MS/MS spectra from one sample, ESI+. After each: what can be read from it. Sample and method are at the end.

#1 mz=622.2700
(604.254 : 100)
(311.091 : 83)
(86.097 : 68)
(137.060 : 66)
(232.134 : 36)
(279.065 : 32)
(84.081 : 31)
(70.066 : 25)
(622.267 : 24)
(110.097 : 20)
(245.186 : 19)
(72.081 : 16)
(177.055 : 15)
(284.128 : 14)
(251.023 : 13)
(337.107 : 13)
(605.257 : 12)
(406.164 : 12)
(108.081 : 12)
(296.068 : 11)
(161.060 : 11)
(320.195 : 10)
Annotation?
Fragments with one fitting formula: 110.097 C7H12N+, 108.081 C7H10N+, 86.097 C5H12N+, 84.081 C5H10N+, 72.081 C4H10N+, 70.066 C4H8N+. tR 2.5 min.

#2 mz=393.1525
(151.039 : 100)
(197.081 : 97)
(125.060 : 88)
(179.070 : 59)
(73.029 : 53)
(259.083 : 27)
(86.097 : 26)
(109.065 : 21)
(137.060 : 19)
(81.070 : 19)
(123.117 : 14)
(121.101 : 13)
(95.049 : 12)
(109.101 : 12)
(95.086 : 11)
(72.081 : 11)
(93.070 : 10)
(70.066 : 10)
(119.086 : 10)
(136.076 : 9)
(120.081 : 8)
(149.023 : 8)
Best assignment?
Possibly a dimer of the ion at 197.081. Fragments with one fitting formula: 123.117 C9H15+, 120.081 C8H10N+, 119.086 C9H11+, 109.101 C8H13+, 95.086 C7H11+, 93.070 C7H9+, 86.097 C5H12N+, 81.070 C6H9+, 73.029 C3H5O2+, 72.081 C4H10N+, 70.066 C4H8N+. tR 2.3 min.

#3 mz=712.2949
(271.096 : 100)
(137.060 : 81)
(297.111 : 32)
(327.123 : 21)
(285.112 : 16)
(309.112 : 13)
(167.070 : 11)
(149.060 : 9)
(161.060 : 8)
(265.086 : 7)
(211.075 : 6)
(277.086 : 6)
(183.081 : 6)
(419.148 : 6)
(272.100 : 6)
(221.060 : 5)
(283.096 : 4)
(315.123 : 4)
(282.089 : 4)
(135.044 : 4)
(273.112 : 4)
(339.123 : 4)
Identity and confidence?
C37H46NO13+; most likely C37H42O13 as [M+NH4]+. No structure assigned. Confidence 0.81. tR 2.7 min.
Peaks: m/z 419.148 C25H23O6+; m/z 327.123 C19H19O5+; m/z 315.123 C18H19O5+; m/z 309.112 C19H17O4+; m/z 297.111 C18H17O4+; m/z 285.112 C17H17O4+; m/z 283.096 C17H15O4+; m/z 277.086 C18H13O3+; m/z 271.096 C16H15O4+; m/z 265.086 C17H13O3+; m/z 221.060 C15H9O2+; m/z 211.075 C14H11O2+; m/z 183.081 C13H11O+; m/z 167.070 C9H11O3+; m/z 161.060 C10H9O2+; m/z 149.060 C9H9O2+; m/z 137.060 C8H9O2+

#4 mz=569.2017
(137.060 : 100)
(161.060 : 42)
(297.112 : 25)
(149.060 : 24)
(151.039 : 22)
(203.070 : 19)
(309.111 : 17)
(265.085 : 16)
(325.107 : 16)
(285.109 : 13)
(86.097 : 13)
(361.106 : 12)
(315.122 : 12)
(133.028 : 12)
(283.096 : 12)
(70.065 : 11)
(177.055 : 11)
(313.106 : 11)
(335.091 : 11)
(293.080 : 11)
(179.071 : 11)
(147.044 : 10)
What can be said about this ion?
Fragments with one fitting formula: 86.097 C5H12N+, 70.065 C4H8N+. tR 2.6 min.

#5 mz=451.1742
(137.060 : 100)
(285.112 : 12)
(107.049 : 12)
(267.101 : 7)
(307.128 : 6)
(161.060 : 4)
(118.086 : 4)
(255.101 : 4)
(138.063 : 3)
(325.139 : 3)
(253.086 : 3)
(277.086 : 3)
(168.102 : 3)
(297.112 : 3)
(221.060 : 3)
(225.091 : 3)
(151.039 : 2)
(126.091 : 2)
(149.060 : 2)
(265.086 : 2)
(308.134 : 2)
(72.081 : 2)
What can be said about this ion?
C26H27O7+; most likely C26H26O7 as [M+H]+. No structure assigned. Confidence 0.83. tR 2.6 min.
Possible structures for C26H26O7 [M+H]+ (probability): COc1cc(C2Oc3cc(OCCO)c4c(c3CC2O)CCc2cc(O)ccc2-4)ccc1O 0.50; something else 0.50
Peaks: m/z 285.112 C17H17O4+; m/z 267.101 C17H15O3+; m/z 161.060 C10H9O2+; m/z 137.060 C8H9O2+; m/z 107.049 C7H7O+

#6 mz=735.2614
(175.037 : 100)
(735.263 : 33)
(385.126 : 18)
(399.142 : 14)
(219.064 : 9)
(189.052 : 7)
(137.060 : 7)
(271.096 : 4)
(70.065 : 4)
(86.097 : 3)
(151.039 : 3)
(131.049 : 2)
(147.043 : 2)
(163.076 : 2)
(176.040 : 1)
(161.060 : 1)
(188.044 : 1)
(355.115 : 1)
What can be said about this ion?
Ion formula probably C37H44NaO14+. Confidence 0.66. tR 2.4 min.
Possible structures for C37H44O14 [M+Na]+ (probability): COc1cc(C(O)C(CO)Oc2ccc(C(O)C(CO)Oc3ccc(C(O)C(CO)c4ccc(O)c(OC)c4)cc3OC)cc2OC)ccc1O 0.13; something else 0.87
Peaks: m/z 735.263 C37H44NaO14+ precursor; m/z 385.126 C19H22NaO7+; m/z 219.064 C10H12NaO4+; m/z 189.052 C9H10NaO3+; m/z 175.037 C8H8NaO3+; m/z 137.060 C8H9O2+

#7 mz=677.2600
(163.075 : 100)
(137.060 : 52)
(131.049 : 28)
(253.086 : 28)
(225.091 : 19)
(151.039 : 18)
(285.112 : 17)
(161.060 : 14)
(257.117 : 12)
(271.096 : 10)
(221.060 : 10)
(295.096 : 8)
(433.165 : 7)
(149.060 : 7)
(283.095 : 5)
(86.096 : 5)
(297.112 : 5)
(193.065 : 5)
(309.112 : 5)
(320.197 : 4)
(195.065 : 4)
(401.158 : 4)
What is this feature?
Fragments with one fitting formula: 86.096 C5H12N+. Ranked ion formulas (unconfirmed): C25H45N2O19+ (100% of fragment height); C37H41O12+ (97% of fragment height). tR 2.5 min.

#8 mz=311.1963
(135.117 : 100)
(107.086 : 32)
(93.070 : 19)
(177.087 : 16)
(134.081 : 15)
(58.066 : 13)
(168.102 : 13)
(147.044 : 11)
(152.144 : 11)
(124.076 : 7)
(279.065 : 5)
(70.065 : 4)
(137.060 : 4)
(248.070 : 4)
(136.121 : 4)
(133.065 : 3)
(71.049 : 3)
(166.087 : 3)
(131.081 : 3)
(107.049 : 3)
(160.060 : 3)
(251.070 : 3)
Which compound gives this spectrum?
Fragments with one fitting formula: 152.144 C10H18N+, 135.117 C10H15+, 134.081 C5H12NO3+, 107.086 C8H11+, 93.070 C7H9+, 58.066 C3H8N+. Ranked ion formulas (unconfirmed): C16H27N2O4+ (90% of fragment height). tR 2.7 min.

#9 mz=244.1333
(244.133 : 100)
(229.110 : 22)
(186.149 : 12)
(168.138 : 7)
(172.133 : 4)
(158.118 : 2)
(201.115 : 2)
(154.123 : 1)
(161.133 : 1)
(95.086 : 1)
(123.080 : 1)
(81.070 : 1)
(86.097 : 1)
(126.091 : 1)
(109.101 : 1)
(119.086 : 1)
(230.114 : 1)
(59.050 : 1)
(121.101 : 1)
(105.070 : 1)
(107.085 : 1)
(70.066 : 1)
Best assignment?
Ion formula probably C15H18NO2+. tR 2.4 min.

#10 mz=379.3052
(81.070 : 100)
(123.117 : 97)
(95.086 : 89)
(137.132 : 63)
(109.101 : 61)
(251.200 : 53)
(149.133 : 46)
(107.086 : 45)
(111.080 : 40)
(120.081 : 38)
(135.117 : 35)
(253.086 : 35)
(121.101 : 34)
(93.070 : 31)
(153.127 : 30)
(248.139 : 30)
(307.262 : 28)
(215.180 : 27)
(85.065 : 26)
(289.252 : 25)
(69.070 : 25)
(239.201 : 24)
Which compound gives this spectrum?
Fragments with one fitting formula: 149.133 C11H17+, 137.132 C10H17+, 135.117 C10H15+, 123.117 C9H15+, 120.081 C8H10N+, 109.101 C8H13+, 107.086 C8H11+, 95.086 C7H11+, 93.070 C7H9+, 81.070 C6H9+, 69.070 C5H9+. tR 2.7 min.

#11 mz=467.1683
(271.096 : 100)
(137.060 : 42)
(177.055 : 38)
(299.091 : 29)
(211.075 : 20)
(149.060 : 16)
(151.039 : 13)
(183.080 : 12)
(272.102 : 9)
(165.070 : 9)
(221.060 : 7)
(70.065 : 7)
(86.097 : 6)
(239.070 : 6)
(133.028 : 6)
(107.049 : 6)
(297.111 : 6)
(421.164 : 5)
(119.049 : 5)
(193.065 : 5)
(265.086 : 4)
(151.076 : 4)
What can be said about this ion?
Fragments with one fitting formula: 86.097 C5H12N+, 70.065 C4H8N+. Ranked ion formulas (unconfirmed): C18H31N2O10S+ (100% of fragment height); C21H27N2O10+ (97% of fragment height); C22H31N2O5S2+ (100% of fragment height). tR 2.5 min.

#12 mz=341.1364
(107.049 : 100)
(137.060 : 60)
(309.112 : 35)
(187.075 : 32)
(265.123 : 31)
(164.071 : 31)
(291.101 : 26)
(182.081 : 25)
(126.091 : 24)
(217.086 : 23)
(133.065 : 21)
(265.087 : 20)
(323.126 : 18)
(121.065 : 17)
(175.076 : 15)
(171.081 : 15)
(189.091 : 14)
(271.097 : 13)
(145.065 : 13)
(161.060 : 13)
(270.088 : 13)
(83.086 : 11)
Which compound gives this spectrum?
Neutral losses: H2O to 323.126, CH4O to 309.112. Fragments with one fitting formula: 83.086 C6H11+. tR 2.7 min.

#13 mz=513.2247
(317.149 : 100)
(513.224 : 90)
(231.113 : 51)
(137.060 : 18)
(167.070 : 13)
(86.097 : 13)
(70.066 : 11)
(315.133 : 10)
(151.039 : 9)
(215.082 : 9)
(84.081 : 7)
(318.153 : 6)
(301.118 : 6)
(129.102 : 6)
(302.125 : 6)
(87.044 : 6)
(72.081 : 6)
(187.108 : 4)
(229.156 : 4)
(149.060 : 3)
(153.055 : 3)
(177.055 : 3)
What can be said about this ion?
Fragments with one fitting formula: 87.044 C4H7O2+, 86.097 C5H12N+, 84.081 C5H10N+, 72.081 C4H10N+, 70.066 C4H8N+. tR 2.4 min.

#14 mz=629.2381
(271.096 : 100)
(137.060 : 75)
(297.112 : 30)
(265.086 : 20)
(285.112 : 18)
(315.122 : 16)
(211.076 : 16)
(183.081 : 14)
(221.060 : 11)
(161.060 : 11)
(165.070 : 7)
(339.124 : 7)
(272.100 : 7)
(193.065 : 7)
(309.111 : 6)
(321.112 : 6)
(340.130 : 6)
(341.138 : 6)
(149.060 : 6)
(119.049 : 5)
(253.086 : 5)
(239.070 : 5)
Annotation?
Ion formula probably C36H37O10+. Confidence 0.53. tR 2.7 min.
Peaks: m/z 341.138 C20H21O5+; m/z 339.124 C20H19O5+; m/z 321.112 C20H17O4+; m/z 315.122 C18H19O5+; m/z 309.111 C19H17O4+; m/z 297.112 C18H17O4+; m/z 285.112 C17H17O4+; m/z 271.096 C16H15O4+; m/z 265.086 C17H13O3+; m/z 253.086 C16H13O3+; m/z 239.070 C15H11O3+; m/z 221.060 C15H9O2+; m/z 211.076 C14H11O2+; m/z 193.065 C14H9O+; m/z 183.081 C13H11O+; m/z 165.070 C13H9+; m/z 161.060 C10H9O2+; m/z 149.060 C9H9O2+; m/z 137.060 C8H9O2+; m/z 119.049 C8H7O+

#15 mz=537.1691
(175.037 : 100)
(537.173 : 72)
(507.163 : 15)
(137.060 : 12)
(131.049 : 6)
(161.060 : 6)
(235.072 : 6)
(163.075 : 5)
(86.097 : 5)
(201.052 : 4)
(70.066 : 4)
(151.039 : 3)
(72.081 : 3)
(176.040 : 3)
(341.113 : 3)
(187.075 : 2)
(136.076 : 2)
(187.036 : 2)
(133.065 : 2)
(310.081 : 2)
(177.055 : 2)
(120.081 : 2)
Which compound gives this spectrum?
C27H30NaO10+; most likely C27H30O10 as [M+Na]+. No structure assigned. Confidence 0.85. tR 2.6 min.
Possible structures for C27H30O10 [M+Na]+ (probability): COc1cc(C(CO)C(=O)c2ccc(OC(CO)C(O)c3ccc(O)c(OC)c3)c(OC)c2)ccc1O 0.42; something else 0.58
Peaks: m/z 537.173 C27H30NaO10+ precursor; m/z 507.163 C26H28NaO9+ (loss of CH2O); m/z 235.072 C14H12NaO2+; m/z 175.037 C8H8NaO3+; m/z 163.075 C10H11O2+; m/z 161.060 C10H9O2+; m/z 137.060 C8H9O2+; m/z 131.049 C9H7O+

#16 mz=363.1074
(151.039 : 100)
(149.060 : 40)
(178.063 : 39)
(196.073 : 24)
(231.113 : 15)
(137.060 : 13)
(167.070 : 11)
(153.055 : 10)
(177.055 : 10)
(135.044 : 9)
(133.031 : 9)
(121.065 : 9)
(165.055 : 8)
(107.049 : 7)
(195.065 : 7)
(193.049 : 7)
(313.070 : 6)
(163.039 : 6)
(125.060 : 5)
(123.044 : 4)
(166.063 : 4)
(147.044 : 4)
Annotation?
C18H19O8+; most likely C18H18O8 as [M+H]+. No structure assigned. Confidence 0.88. tR 2.7 min.
Possible structures for C18H18O8 [M+H]+ (probability): COc1cc(C(=O)C(CO)Oc2ccc(C(=O)O)cc2OC)ccc1O (in silico) 0.18; something else 0.82
Peaks: m/z 313.070 C17H13O6+ (loss of CH6O2); m/z 196.073 C10H12O4+•; m/z 195.065 C10H11O4+; m/z 193.049 C10H9O4+; m/z 178.063 C10H10O3+•; m/z 177.055 C10H9O3+; m/z 167.070 C9H11O3+; m/z 165.055 C9H9O3+; m/z 163.039 C9H7O3+; m/z 153.055 C8H9O3+; m/z 151.039 C8H7O3+; m/z 149.060 C9H9O2+; m/z 147.044 C9H7O2+; m/z 137.060 C8H9O2+; m/z 135.044 C8H7O2+; m/z 125.060 C7H9O2+; m/z 123.044 C7H7O2+; m/z 121.065 C8H9O+; m/z 107.049 C7H7O+

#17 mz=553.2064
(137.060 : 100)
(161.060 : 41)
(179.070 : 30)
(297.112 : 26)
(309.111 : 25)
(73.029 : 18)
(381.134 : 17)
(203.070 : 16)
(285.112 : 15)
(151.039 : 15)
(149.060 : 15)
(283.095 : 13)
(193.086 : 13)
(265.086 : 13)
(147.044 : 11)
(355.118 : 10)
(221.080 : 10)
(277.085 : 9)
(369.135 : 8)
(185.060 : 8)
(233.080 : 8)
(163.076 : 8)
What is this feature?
C30H33O10+; most likely C30H32O10 as [M+H]+. No structure assigned. Confidence 0.72. tR 2.8 min.
Peaks: m/z 381.134 C22H21O6+; m/z 369.135 C21H21O6+; m/z 355.118 C20H19O6+; m/z 309.111 C19H17O4+; m/z 297.112 C18H17O4+; m/z 285.112 C17H17O4+; m/z 283.095 C17H15O4+; m/z 277.085 C18H13O3+; m/z 265.086 C17H13O3+; m/z 233.080 C13H13O4+; m/z 221.080 C12H13O4+; m/z 203.070 C12H11O3+; m/z 193.086 C11H13O3+; m/z 185.060 C12H9O2+; m/z 179.070 C10H11O3+; m/z 163.076 C10H11O2+; m/z 161.060 C10H9O2+; m/z 151.039 C8H7O3+; m/z 149.060 C9H9O2+; m/z 147.044 C9H7O2+; m/z 137.060 C8H9O2+; m/z 73.029 C3H5O2+

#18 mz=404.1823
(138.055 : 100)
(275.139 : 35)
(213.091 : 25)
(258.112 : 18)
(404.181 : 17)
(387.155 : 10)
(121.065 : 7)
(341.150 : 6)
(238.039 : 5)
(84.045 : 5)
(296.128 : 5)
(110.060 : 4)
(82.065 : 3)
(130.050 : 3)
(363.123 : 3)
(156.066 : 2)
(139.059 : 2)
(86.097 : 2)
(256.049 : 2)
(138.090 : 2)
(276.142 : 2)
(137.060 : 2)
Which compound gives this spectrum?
Neutral losses: C5H7NO3 to 275.139. Ranked ion formulas (unconfirmed): C20H26N3O6+ (88% of fragment height). Top candidate: [M+H]+ of C20H25N3O6. Assuming C20H26N3O6+: fragment formulas: 387.155 C20H23N2O6+, 341.150 C19H21N2O4+, 296.128 C18H18NO3+, 275.139 C15H19N2O3+, 258.112 C15H16NO3+, 213.091 C14H13O2+, 138.055 C7H8NO2+, 121.065 C8H9O+, 110.060 C6H8NO+, 84.045 C4H6NO+. tR 2.4 min.

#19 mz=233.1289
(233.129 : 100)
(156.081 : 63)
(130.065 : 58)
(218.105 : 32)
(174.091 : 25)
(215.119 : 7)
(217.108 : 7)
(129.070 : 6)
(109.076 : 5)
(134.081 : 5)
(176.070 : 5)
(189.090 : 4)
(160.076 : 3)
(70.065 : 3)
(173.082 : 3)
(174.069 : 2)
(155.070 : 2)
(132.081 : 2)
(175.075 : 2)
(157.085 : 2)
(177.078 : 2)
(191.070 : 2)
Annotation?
[M+H]+ of C13H16N2O2; best candidate, uncertain: N-acetyl-l-tryptophanol, CC(=O)NC(CO)Cc1c[nH]c2ccccc12. Class: Indoles and derivatives. Confidence 0.58. tR 2.3 min.
Possible structures for C13H16N2O2 [M+H]+ (probability): N-acetyl-l-tryptophanol, CC(=O)NC(CO)Cc1c[nH]c2ccccc12 0.58; something else 0.42
Peaks: m/z 233.129 C13H17N2O2+ precursor; m/z 218.105 C12H14N2O2+•; m/z 215.119 C13H15N2O+ (loss of H2O); m/z 189.090 C12H13O2+ (loss of CH4N2); m/z 176.070 C10H10NO2+ (loss of C3H7N); m/z 174.091 C11H12NO+ (loss of C2H5NO); m/z 160.076 C10H10NO+ (loss of C3H7NO); m/z 156.081 C11H10N+ (loss of C2H7NO2); m/z 130.065 C9H8N+; m/z 129.070 C10H9+; m/z 109.076 C6H9N2+; m/z 70.065 C4H8N+

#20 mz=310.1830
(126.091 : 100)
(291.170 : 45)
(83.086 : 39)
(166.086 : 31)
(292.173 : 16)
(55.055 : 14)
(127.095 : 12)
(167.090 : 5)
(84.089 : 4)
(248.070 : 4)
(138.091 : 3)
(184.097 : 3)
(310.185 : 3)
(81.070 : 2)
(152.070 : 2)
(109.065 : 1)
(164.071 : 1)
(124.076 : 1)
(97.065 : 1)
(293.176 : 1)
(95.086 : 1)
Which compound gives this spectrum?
Fragments with one fitting formula: 83.086 C6H11+, 55.055 C4H7+. tR 2.6 min.

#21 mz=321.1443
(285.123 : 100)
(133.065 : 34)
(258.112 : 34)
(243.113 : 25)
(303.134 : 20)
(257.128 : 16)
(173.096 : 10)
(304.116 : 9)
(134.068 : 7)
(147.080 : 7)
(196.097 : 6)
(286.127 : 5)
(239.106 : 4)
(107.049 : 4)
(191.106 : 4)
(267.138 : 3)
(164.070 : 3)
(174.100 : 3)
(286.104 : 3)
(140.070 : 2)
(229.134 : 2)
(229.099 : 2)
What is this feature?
Ion formula probably C16H21N2O5+. This scan alone may not settle the call. Confidence 0.76. tR 2.7 min.
Peaks: m/z 303.134 C16H19N2O4+ (loss of H2O); m/z 285.123 C16H17N2O3+ (loss of 2 H2O); m/z 258.112 C15H16NO3+ (loss of CH5NO2); m/z 257.128 C15H17N2O2+ (loss of CH2O2 + H2O); m/z 243.113 C14H15N2O2+ (loss of C2H6O3); m/z 196.097 C10H14NO3+; m/z 173.096 C12H13O+; m/z 147.080 C10H11O+; m/z 133.065 C9H9O+; m/z 107.049 C7H7O+

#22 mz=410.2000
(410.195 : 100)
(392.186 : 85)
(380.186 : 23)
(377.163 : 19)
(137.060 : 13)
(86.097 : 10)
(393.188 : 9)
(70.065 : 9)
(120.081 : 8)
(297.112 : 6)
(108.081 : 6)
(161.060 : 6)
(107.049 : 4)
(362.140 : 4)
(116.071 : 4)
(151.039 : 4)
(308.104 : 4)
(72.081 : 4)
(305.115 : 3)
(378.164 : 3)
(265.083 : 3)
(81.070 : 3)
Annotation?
Fragments with one fitting formula: 120.081 C8H10N+, 108.081 C7H10N+, 86.097 C5H12N+, 70.065 C4H8N+. tR 2.7 min.

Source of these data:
Source: Homo sapiens
Instrument: Q Exactive
This injection: clinical group: healthy; material: feces; extract: ethanol-water (9:1); method: C18 positive ESI, Q Exactive
Dataset: Amerindians UrbanizationGradient
